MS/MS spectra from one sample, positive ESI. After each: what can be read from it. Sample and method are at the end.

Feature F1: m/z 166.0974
59.0611:10[C2H7N2+] 83.0608:12[C4H7N2+ (loss of C4H5NO)] 97.0764:9[C5H9N2+ (loss of C3H3NO)] 109.0762:17[C6H9N2+ (loss of C2H3NO)] 122.0712:15[C6H8N3+ (loss of C2H4O)] 124.0869:100[C6H10N3+ (loss of C2H2O)] 125.0711:15[C6H9N2O+ (loss of C2H3N)] 125.0821:92 150.1024:20 166.0974:33[C8H12N3O+ (precursor)]
Result: Likely formula C8H11N3O ([M+H]+, ion C8H12N3O+). A better scan would help confirm this. Confidence 0.74. Observed at 445 s.

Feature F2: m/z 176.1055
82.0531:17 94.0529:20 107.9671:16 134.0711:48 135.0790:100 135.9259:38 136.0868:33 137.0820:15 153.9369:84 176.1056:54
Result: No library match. No formula scored well. Low-mass fragments fit 137.0820 C6H9N4+, 136.0868 C7H10N3+, 134.0711 C7H8N3+. Observed at 439 s.

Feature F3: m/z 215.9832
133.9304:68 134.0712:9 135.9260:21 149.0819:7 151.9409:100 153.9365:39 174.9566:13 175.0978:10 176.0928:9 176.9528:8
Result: Likely inorganic or metal-containing ion. A better scan would help confirm this. Confidence 0.78. Observed at 449 s.

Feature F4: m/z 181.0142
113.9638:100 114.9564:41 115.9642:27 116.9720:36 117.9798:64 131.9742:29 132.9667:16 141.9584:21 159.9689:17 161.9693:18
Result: Likely inorganic or metal-containing ion. Confidence 0.80. Observed at 443 s.

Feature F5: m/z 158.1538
57.0706:10[C4H9+] 59.0611:5 72.0814:6[C4H10N+ (loss of C5H10O)] 87.0557:20 90.9771:5 102.0916:35[C5H12NO+ (loss of C4H8)] 120.0556:4 133.0635:4 138.0661:4 158.1537:100[C9H20NO+ (precursor)]
Result: Likely formula C9H19NO ([M+H]+, ion C9H20NO+). Confidence 0.88. Observed at 448 s.

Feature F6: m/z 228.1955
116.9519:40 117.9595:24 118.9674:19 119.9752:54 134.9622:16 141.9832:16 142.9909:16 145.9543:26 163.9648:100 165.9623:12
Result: Ion formula probably C13H26NO2+. Much of the strong signal is not assigned to this ion. Observed at 447 s.

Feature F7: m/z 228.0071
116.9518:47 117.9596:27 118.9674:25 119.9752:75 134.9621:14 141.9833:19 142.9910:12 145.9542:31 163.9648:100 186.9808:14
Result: Likely inorganic or metal-containing ion. Confidence 0.80. Observed at 444 s.

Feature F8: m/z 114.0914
56.0502:26[C3H6N+ (loss of C3H6O)] 58.0658:12[C3H8N+ (loss of C3H4O)] 70.0657:68[C4H8N+ (loss of C2H4O)] 71.0609:19 72.0813:61[C4H10N+ (loss of C2H2O)] 73.0766:78 83.0608:31 96.0811:31[C6H10N+ (loss of H2O)] 97.0763:46 114.0915:100[C6H12NO+ (precursor)]
Result: Likely formula C6H11NO ([M+H]+, ion C6H12NO+). Confidence 0.76. Observed at 445 s.

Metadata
MS platform: Q Exactive
Study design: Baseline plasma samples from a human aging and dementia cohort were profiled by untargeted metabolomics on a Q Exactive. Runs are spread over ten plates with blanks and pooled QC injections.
Run details: run type: blank
Dataset: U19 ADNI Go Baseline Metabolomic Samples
